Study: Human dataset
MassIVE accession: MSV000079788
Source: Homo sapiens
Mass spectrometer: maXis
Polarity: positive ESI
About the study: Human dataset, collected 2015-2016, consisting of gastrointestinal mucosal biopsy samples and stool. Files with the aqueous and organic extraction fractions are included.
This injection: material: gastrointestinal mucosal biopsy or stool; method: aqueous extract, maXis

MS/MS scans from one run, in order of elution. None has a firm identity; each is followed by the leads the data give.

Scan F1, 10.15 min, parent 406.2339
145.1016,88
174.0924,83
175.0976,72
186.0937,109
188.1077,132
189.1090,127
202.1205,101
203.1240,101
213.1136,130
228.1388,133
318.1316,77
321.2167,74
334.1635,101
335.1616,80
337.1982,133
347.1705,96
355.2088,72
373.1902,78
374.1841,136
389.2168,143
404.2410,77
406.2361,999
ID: Ion formula C24H33NNaO3+; adduct and structure open. Another ion of the same compound would help confirm this.

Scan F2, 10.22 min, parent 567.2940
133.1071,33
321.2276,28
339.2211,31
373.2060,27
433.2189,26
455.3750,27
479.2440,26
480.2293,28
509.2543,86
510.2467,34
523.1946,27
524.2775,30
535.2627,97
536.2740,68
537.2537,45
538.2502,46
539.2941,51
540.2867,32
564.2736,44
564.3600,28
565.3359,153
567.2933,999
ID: Precursor loses HCN to 540.2867.

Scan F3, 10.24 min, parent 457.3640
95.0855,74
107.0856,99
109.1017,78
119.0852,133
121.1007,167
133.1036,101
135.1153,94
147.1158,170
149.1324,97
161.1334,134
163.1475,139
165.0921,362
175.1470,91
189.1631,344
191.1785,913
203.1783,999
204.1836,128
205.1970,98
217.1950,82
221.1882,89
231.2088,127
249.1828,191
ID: [M+H]+ of C30H48O3; a weak lead is Oleanolic acid, CC1(C)CCC2(C(=O)O)CCC3(C)C(=CCC4C5(C)CCC(O)C(C)(C)C5CCC43C)C2C1 or something close to it.
Possible structures for C30H48O3 [M+H]+ (probability): Oleanolic acid, CC1(C)CCC2(C(=O)O)CCC3(C)C(=CCC4C5(C)CCC(O)C(C)(C)C5CCC43C)C2C1 0.21; Ursolic acid, CC1CCC2(C(=O)O)CCC3(C)C(=CCC4C5(C)CCC(O)C(C)(C)C5CCC43C)C2C1C 0.12; Katonic acid, CC1(C(=O)O)CCC2(C)CCC3(C)C(=CCC4C5(C)CCC(O)C(C)(C)C5CCC43C)C2C1 0.07; Ursolic acid (Malol), CC1CC(C(=O)O)C2CCC3(C)C(=CCC4C5(C)CCC(O)C(C)(C)C5CCC43C)C2C1C 0.05; Oleanolic Acid (Caryophyllin), CC1(C)CC(C(=O)O)C2CCC3(C)C(=CCC4C5(C)CCC(O)C(C)(C)C5CCC43C)C2C1 0.05; none of these 0.50
Peaks: 95.0855 C7H11+; 107.0856 C8H11+; 109.1017 C8H13+; 119.0852 C9H11+; 121.1007 C9H13+; 149.1324 C11H17+; 161.1334 C12H17+; 163.1475 C12H19+; 175.1470 C13H19+; 189.1631 C14H21+; 191.1785 C14H23+; 203.1783 C15H23+; 217.1950 C16H25+

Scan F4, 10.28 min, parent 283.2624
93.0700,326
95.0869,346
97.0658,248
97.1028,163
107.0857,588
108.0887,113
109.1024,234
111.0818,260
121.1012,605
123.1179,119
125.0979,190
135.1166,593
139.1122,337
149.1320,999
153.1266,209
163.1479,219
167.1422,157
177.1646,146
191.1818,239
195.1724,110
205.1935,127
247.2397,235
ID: Likely formula C18H34O2 ([M+H]+, ion C18H35O2+). A better scan would help confirm this.
Peaks: 93.0700 C7H9+; 107.0857 C8H11+; 121.1012 C9H13+; 135.1166 C10H15+; 139.1122 C9H15O+; 149.1320 C11H17+; 153.1266 C10H17O+; 167.1422 C11H19O+

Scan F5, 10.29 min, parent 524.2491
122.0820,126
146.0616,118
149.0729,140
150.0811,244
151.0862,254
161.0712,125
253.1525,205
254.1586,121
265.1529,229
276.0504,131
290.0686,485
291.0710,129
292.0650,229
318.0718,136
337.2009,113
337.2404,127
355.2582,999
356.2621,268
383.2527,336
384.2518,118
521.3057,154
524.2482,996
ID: Small ions: 122.0820 C4H12NO3+.

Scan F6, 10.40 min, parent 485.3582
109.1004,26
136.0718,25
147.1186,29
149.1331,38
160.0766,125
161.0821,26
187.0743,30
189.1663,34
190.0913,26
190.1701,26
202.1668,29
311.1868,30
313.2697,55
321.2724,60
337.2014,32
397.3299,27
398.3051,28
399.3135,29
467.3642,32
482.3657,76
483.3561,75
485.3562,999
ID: Small ions: 149.1331 C11H17+, 109.1004 C8H13+.

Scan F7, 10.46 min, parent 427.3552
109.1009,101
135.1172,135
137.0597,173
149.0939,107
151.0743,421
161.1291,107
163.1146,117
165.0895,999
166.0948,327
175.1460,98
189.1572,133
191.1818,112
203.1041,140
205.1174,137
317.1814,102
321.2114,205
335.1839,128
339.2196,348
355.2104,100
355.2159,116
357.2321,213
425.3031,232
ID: Ion formula probably C29H47O2+. A better scan would help confirm this. Much of the strong signal is not assigned to this ion.

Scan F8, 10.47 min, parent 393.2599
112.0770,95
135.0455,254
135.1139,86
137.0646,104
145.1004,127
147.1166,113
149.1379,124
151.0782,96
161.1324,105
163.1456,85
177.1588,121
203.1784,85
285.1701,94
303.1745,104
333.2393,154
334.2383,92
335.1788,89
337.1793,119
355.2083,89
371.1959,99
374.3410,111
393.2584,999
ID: Precursor loses C2H4O2 to 333.2393. Small ions: 161.1324 C12H17+, 147.1166 C11H15+, 145.1004 C11H13+.

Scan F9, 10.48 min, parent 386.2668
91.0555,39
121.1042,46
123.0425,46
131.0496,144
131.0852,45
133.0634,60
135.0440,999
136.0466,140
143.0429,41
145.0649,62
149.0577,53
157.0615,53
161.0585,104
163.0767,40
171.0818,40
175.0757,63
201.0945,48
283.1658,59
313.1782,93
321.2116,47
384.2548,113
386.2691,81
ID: Ion formula probably C24H36NO3+. Class: Benzodioxoles. A better scan would help confirm this.
Peaks: 131.0496 C9H7O+; 131.0852 C10H11+; 135.0440 C8H7O2+; 145.0649 C10H9O+; 175.0757 C11H11O2+; 313.1782 C20H25O3+ loss of C4H11N; 386.2691 precursor

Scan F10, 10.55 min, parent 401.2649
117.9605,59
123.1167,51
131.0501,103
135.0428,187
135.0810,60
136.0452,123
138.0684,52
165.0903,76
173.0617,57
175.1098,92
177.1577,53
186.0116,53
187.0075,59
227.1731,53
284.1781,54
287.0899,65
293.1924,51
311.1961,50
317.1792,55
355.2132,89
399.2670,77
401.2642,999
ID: Small ions: 135.0810 C9H11O+, 123.1167 C9H15+.

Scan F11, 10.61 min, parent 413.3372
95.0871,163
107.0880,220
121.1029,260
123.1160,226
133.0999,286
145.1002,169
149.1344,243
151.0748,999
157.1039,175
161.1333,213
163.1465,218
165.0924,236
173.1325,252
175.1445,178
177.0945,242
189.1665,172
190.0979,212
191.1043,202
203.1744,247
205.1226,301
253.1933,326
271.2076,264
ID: Small ions: 173.1325 C13H17+, 161.1333 C12H17+, 145.1002 C11H13+, 123.1160 C9H15+.

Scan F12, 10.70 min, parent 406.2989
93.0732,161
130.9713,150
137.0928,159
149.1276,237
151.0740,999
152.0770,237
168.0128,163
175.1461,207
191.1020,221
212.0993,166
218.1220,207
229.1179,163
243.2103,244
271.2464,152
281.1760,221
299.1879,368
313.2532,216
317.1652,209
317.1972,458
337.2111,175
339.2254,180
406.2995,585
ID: Small ions: 149.1276 C6H17N2O2+.

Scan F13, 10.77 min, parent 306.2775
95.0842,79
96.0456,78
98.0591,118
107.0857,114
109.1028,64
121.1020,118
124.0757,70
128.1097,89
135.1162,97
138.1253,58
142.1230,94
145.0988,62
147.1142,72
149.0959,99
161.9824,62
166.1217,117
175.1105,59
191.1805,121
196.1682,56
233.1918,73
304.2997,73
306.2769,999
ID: Ion formula probably C20H36NO+.

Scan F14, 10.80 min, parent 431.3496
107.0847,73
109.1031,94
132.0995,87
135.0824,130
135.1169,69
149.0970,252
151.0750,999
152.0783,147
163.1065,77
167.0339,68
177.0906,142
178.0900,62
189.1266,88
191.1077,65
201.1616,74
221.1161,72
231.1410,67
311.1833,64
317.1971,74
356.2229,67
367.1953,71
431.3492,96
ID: Ion formula probably C28H47O3+.
Peaks: 107.0847 C8H11+; 135.1169 C10H15+; 149.0970 C10H13O+; 151.0750 C9H11O2+; 177.0906 C11H13O2+; 189.1266 C13H17O+; 191.1077 C12H15O2+; 221.1161 C13H17O3+; 431.3492 precursor

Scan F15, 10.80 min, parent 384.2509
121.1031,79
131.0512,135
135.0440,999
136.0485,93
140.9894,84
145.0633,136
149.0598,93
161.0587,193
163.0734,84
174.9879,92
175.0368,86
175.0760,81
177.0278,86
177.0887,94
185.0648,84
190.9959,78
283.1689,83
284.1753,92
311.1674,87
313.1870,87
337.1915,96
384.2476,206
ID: Ion formula probably C24H34NO3+.
Peaks: 135.0440 C8H7O2+; 149.0598 C9H9O2+; 161.0587 C10H9O2+; 175.0760 C11H11O2+; 283.1689 C19H23O2+

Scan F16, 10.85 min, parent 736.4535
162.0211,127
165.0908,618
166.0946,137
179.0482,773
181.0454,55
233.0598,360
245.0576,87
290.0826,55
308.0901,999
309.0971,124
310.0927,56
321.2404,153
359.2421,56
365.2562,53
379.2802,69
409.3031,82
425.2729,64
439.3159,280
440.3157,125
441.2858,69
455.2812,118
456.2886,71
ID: Likely formula C39H65N3O8S ([M+H]+, ion C39H66N3O8S+).
Peaks: 165.0908 C10H13O2+; 181.0454 C4H9N2O6+; 245.0576 C9H13N2O4S+; 290.0826 C18H12NO3+; 309.0971 C15H17O7+; 379.2802 C18H39N2O6+; 425.2729 C24H41O4S+; 456.2886 C23H42N3O4S+

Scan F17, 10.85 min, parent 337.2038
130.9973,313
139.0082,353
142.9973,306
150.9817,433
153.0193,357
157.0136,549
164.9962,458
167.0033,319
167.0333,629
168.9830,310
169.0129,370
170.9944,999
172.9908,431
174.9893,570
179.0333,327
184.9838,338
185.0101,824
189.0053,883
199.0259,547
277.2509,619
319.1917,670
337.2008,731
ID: No confident match or formula.

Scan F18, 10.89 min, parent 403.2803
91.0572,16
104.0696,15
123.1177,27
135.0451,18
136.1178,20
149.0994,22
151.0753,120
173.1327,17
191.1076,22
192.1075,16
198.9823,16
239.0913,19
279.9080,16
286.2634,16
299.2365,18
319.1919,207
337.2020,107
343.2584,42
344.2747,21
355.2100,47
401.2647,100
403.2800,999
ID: Small ions: 173.1327 C13H17+, 123.1177 C9H15+, 104.0696 C4H10NO2+.

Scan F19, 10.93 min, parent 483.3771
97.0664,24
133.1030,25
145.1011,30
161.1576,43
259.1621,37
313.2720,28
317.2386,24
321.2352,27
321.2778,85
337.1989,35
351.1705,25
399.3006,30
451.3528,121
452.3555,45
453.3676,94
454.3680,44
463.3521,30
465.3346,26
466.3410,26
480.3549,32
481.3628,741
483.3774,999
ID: Precursor loses CH2O to 453.3676, CH4O to 451.3528. Tentative formulas, best first: C27H51N2O5+ (score 0.26, explains 61%).

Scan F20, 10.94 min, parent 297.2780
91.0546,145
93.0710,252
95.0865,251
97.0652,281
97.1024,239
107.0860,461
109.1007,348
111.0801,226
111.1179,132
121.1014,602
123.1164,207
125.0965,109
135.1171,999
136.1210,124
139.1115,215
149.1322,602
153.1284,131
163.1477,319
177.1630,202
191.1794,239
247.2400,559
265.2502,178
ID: Likely formula C19H36O2 ([M+H]+, ion C19H37O2+). Class: Fatty Acyls.
Peaks: 91.0546 C7H7+; 97.0652 C6H9O+; 107.0860 C8H11+; 109.1007 C8H13+; 111.0801 C7H11O+; 121.1014 C9H13+; 123.1164 C9H15+; 125.0965 C8H13O+; 135.1171 C10H15+; 139.1115 C9H15O+; 149.1322 C11H17+; 163.1477 C12H19+

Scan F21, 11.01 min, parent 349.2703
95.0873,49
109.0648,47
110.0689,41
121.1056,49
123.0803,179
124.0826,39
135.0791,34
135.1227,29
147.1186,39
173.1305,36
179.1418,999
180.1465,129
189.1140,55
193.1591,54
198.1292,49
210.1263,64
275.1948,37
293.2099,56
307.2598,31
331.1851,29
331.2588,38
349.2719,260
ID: Ion formula C22H37O3+; adduct and structure open. A better scan would help confirm this.

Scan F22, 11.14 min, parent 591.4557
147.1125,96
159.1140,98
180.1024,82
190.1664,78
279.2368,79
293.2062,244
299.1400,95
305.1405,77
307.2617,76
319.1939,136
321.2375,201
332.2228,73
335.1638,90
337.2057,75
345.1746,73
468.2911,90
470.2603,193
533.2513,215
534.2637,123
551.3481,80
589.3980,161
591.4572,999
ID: Small ions: 147.1125 C6H15N2O2+.
